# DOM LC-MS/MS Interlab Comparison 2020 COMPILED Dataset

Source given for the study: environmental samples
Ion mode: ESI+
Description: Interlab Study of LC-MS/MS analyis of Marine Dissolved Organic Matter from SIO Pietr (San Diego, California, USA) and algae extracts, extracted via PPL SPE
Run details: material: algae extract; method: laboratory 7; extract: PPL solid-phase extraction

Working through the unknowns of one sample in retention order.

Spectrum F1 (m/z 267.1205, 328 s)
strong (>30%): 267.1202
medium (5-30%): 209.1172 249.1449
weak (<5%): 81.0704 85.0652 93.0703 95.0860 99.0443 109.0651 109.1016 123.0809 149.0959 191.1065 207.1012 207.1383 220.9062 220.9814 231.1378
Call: Likely formula C12H20O5 ([M+Na]+, ion C12H20NaO5+).
Peak formulas, by exact mass: m/z 81.0704 C6H9+ (C6H11NaO5 lost) | m/z 85.0652 C5H9O+ (C7H11NaO4 lost) | m/z 93.0703 C7H9+ (C5H11NaO5 lost) | m/z 95.0860 C7H11+ (C5H9NaO5 lost) | m/z 99.0443 C5H7O2+ (C7H13NaO3 lost) | m/z 109.0651 C7H9O+ (C5H11NaO4 lost) | m/z 109.1016 C8H13+ (C4H7NaO5 lost) | m/z 123.0809 C8H11O+ (C4H9NaO4 lost) | m/z 149.0959 C10H13O+ (C2H7NaO4 lost) | m/z 191.1065 C12H15O2+ (H5NaO3 lost) | m/z 207.1012 C12H15O3+ (H5NaO2 lost) | m/z 209.1172 C12H17O3+ (H3NaO2 lost) | m/z 267.1202 precursor

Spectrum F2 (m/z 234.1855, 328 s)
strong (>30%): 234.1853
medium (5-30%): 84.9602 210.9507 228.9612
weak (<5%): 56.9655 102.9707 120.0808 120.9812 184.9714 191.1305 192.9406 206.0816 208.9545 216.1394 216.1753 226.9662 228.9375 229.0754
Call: Ion formula probably C15H24NO+. Another ion of the same compound would help confirm this.

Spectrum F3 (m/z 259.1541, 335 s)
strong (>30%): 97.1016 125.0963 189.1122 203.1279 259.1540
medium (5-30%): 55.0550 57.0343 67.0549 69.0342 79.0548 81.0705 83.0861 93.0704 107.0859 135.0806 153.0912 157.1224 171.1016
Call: Likely formula C13H22O5 ([M+H]+, ion C13H23O5+). Class: Fatty Acyls.
Candidates for C13H22O5 [M+H]+, with the chance of each: COC(=O)CCCCCCCC(=O)OCC1CO1 (in silico) 0.05 | 9-[(3-methyloxiran-2-yl)methoxy]-9-oxononanoic acid, CC1OC1COC(=O)CCCCCCCC(=O)O 0.04 | 10-(oxiran-2-ylmethoxy)-10-oxodecanoic acid, O=C(O)CCCCCCCCC(=O)OCC1CO1 0.03 | not listed 0.88
Peak formulas, by exact mass: m/z 55.0550 C4H7+ | m/z 57.0343 C3H5O+ | m/z 67.0549 C5H7+ (C8H16O5 lost) | m/z 69.0342 C4H5O+ (C9H18O4 lost) | m/z 79.0548 C6H7+ (C7H16O5 lost) | m/z 81.0705 C6H9+ (C7H14O5 lost) | m/z 83.0861 C6H11+ (C7H12O5 lost) | m/z 93.0704 C7H9+ (C6H14O5 lost) | m/z 97.1016 C7H13+ (C6H10O5 lost) | m/z 107.0859 C8H11+ (C5H12O5 lost) | m/z 125.0963 C8H13O+ (C5H10O4 lost) | m/z 135.0806 C9H11O+ (C4H12O4 lost) | m/z 153.0912 C9H13O2+ (C4H10O3 lost) | m/z 157.1224 C9H17O2+ (C4H6O3 lost) | m/z 171.1016 C9H15O3+ (C4H8O2 lost) | m/z 189.1122 C9H17O4+ (C4H6O lost) | m/z 203.1279 C10H19O4+ (C3H4O lost) | m/z 259.1540 precursor

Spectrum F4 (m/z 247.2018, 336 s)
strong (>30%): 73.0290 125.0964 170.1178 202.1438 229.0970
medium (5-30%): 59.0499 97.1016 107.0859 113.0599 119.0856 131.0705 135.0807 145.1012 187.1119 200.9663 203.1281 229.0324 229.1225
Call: Losses from the precursor: C2H7N to 202.1438. Low-mass fragments fit 131.0705 C6H11O3+, 125.0964 C8H13O+, 97.1016 C7H13+, 73.0290 C3H5O2+. Formula: undetermined. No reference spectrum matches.

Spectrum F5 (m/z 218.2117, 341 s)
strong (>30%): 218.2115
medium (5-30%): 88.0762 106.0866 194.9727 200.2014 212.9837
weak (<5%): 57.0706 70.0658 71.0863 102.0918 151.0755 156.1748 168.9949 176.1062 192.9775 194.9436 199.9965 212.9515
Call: Composition C12H28NO2+; not identified further.

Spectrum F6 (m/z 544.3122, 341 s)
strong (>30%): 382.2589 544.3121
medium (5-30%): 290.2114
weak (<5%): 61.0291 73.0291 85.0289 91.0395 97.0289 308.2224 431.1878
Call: Ion formula probably C27H46NO10+.
Peak formulas, by exact mass: m/z 91.0395 C3H7O3+ | m/z 290.2114 C18H28NO2+ | m/z 382.2589 C21H36NO5+ (C6H10O5 lost) | m/z 544.3121 precursor

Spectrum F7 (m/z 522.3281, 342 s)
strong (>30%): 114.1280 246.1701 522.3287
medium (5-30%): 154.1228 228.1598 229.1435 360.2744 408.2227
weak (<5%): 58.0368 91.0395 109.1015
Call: Ion formula probably C25H48NO10+.
Peak formulas, by exact mass: m/z 114.1280 C7H16N+ | m/z 154.1228 C9H16NO+ | m/z 228.1598 C12H22NO3+ | m/z 229.1435 C12H21O4+ | m/z 246.1701 C12H24NO4+ | m/z 360.2744 C19H38NO5+ (C6H10O5 lost) | m/z 408.2227 C18H34NO9+ (C7H14O lost) | m/z 522.3287 precursor

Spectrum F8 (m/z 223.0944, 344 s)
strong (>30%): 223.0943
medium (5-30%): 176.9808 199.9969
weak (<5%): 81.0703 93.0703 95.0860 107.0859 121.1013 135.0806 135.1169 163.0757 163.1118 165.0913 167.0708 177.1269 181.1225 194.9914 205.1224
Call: Likely formula C10H16O4 ([M+Na]+, ion C10H16NaO4+).

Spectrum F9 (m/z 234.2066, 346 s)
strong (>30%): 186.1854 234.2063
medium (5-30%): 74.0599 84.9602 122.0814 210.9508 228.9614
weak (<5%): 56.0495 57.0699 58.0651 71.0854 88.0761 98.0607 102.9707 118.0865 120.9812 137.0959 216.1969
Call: Ion formula probably C12H28NO3+. Another ion of the same compound would help confirm this.

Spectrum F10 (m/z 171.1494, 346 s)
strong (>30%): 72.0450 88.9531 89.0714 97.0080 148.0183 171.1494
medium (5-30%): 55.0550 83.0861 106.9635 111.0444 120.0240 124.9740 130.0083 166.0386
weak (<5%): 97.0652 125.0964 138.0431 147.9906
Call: [M+H]+ of C9H18N2O; best candidate, uncertain: 3-Cyclohexyl-1,1-dimethylurea, CN(C)C(=O)NC1CCCCC1.
Candidates for C9H18N2O [M+H]+, with the chance of each: 3-Cyclohexyl-1,1-dimethylurea, CN(C)C(=O)NC1CCCCC1 0.51 | not listed 0.49
Peak formulas, by exact mass: m/z 55.0550 C4H7+ (C5H12N2O lost) | m/z 72.0450 C3H6NO+ (C6H13N lost) | m/z 83.0861 C6H11+ (C3H8N2O lost) | m/z 89.0714 C3H9N2O+ (C6H10 lost) | m/z 97.0652 C6H9O+ (C3H10N2 lost) | m/z 171.1494 precursor

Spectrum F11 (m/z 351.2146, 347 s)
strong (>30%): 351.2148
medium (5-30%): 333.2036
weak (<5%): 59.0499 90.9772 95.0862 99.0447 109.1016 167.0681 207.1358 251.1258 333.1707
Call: Ion formula probably C18H32NaO5+.
Peak formulas, by exact mass: m/z 59.0499 C3H7O+ | m/z 95.0862 C7H11+ | m/z 99.0447 C5H7O2+ | m/z 109.1016 C8H13+ | m/z 167.0681 C7H12NaO3+ (C11H20O2 lost) | m/z 207.1358 C11H20NaO2+ (C7H12O3 lost) | m/z 251.1258 C12H20NaO4+ (C6H12O lost) | m/z 333.2036 C18H30NaO4+ (H2O lost) | m/z 351.2148 precursor

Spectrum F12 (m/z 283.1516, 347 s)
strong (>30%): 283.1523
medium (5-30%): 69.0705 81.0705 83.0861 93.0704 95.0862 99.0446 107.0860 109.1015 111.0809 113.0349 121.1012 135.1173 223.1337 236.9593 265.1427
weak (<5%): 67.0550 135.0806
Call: Losses from the precursor: H2O to 265.1427. Low-mass fragments fit 121.1012 C9H13+, 111.0809 C7H11O+, 109.1015 C8H13+, 107.0860 C8H11+, 99.0446 C5H7O2+, 95.0862 C7H11+, 93.0704 C7H9+, 83.0861 C6H11+, 81.0705 C6H9+, 69.0705 C5H9+. Formula: undetermined. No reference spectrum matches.

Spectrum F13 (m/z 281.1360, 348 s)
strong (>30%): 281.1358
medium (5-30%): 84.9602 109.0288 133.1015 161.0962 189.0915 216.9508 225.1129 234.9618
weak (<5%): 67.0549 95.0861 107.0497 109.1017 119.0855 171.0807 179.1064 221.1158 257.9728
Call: Likely formula C13H22O5 ([M+Na]+, ion C13H22NaO5+). Another ion of the same compound would help confirm this.
Peak formulas, by exact mass: m/z 67.0549 C5H7+ | m/z 95.0861 C7H11+ (C6H11NaO5 lost) | m/z 107.0497 C7H7O+ (C6H15NaO4 lost) | m/z 109.0288 C6H5O2+ (C7H17NaO3 lost) | m/z 109.1017 C8H13+ (C5H9NaO5 lost) | m/z 119.0855 C9H11+ (C4H11NaO5 lost) | m/z 133.1015 C10H13+ (C3H9NaO5 lost) | m/z 161.0962 C11H13O+ (C2H9NaO4 lost) | m/z 171.0807 C12H11O+ (CH11NaO4 lost) | m/z 179.1064 C11H15O2+ (C2H7NaO3 lost) | m/z 189.0915 C12H13O2+ (CH9NaO3 lost) | m/z 221.1158 C11H18NaO3+ (C2H4O2 lost) | m/z 225.1129 C12H17O4+ (CH5NaO lost) | m/z 281.1358 precursor

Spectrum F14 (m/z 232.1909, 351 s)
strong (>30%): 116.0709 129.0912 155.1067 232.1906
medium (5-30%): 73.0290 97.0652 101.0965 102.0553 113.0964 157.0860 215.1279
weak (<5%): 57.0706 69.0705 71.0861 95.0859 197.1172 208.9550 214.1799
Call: Ion formula probably C12H26NO3+.
Peak formulas, by exact mass: m/z 57.0706 C4H9+ (C8H17NO3 lost) | m/z 69.0705 C5H9+ (C7H17NO3 lost) | m/z 71.0861 C5H11+ (C7H15NO3 lost) | m/z 73.0290 C3H5O2+ (C9H21NO lost) | m/z 95.0859 C7H11+ (C5H15NO3 lost) | m/z 97.0652 C6H9O+ (C6H17NO2 lost) | m/z 101.0965 C6H13O+ (C6H13NO2 lost) | m/z 102.0553 C4H8NO2+ (C8H18O lost) | m/z 113.0964 C7H13O+ (C5H13NO2 lost) | m/z 116.0709 C5H10NO2+ (C7H16O lost) | m/z 129.0912 C7H13O2+ (C5H13NO lost) | m/z 155.1067 C9H15O2+ (C3H11NO lost) | m/z 214.1799 C12H24NO2+ (H2O lost) | m/z 232.1906 precursor

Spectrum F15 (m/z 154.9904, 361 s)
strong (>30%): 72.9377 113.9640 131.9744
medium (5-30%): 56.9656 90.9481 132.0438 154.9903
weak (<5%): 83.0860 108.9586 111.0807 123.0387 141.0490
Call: Likely inorganic or metal-containing ion.
